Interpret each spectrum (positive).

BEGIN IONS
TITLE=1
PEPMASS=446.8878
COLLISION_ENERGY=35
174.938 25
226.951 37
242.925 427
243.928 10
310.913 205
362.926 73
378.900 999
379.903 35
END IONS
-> Likely inorganic or metal-containing ion.

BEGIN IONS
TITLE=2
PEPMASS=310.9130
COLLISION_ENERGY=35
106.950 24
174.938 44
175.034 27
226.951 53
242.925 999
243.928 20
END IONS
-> Likely inorganic or metal-containing ion.

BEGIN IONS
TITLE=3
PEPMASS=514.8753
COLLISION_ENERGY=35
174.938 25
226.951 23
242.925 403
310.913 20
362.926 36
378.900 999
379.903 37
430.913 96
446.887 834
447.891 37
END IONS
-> Likely inorganic or metal-containing ion.

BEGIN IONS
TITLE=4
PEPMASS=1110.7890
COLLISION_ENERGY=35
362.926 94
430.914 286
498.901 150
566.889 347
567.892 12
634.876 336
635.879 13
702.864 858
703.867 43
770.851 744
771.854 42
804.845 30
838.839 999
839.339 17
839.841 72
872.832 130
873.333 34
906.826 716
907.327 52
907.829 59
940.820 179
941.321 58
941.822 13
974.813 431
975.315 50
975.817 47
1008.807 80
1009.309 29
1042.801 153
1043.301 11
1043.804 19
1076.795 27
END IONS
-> Reads as salt cluster ion (C16H12O28F6Na15+).

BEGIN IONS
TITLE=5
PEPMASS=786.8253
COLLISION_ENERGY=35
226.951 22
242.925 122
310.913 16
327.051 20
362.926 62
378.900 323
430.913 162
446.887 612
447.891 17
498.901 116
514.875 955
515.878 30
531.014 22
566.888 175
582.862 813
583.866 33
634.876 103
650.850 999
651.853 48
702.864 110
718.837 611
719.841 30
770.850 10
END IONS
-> Reads as salt cluster ion (C11H7O18F6Na9K+).

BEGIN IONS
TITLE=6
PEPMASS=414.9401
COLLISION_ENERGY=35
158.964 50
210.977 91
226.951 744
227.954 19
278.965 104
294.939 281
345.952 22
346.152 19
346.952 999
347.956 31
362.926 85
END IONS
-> Likely inorganic or metal-containing ion.

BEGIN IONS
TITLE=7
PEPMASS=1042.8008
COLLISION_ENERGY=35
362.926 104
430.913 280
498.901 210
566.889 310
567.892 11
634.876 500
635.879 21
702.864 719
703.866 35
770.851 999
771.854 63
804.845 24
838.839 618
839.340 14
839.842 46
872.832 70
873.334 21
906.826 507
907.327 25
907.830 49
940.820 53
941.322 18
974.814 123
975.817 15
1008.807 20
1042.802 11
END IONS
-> Reads as salt cluster ion (C15H13O28F3Na15+).

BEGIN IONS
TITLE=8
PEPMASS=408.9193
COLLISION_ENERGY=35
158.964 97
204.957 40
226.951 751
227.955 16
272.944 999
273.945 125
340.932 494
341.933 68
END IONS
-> Likely inorganic or metal-containing ion.

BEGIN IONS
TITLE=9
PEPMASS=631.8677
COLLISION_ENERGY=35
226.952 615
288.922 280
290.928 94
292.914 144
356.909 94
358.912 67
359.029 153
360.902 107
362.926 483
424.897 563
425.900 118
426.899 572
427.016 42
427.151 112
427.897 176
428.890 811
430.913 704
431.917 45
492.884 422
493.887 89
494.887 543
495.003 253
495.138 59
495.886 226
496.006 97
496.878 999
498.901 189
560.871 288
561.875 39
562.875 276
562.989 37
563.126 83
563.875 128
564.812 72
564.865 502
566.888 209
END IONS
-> Likely inorganic or metal-containing ion.

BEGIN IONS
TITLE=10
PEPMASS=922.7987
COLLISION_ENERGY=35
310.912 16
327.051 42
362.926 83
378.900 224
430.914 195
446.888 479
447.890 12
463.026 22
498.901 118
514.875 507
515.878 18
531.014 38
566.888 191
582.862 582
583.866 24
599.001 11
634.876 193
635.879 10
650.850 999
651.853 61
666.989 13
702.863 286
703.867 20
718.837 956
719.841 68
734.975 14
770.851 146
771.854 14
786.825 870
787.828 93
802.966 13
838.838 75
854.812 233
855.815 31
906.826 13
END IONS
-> Reads as salt cluster ion (C13H9O22F6Na11K+).

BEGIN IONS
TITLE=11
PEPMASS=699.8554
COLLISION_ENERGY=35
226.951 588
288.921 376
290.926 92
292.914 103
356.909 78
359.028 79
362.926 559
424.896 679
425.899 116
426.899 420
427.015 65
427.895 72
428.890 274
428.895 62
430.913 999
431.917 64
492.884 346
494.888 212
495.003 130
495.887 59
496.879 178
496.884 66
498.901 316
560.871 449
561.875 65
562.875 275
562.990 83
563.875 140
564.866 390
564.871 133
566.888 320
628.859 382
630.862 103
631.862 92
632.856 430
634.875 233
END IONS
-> Likely inorganic or metal-containing ion.

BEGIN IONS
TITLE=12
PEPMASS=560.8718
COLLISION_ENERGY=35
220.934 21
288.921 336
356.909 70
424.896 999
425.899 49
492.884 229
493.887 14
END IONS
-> Likely inorganic or metal-containing ion.

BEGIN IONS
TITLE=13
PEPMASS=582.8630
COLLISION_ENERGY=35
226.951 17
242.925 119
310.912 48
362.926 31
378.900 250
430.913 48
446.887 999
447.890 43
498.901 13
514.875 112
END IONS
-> Likely inorganic or metal-containing ion.

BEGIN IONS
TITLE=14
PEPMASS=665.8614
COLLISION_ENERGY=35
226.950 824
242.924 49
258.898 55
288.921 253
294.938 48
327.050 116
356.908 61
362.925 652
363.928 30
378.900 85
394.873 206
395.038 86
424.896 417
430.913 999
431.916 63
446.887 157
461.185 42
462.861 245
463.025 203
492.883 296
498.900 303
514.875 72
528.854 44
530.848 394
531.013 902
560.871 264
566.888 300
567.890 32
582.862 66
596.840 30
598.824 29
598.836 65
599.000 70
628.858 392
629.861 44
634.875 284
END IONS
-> Likely inorganic or metal-containing ion.

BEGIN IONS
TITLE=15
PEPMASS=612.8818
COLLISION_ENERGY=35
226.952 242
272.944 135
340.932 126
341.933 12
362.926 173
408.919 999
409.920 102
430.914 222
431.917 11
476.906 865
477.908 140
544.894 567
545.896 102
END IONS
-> Likely inorganic or metal-containing ion.

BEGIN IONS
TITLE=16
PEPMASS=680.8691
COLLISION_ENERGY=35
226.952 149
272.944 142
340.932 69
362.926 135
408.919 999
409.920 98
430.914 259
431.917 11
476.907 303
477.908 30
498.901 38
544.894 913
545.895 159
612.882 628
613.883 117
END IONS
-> Likely inorganic or metal-containing ion.
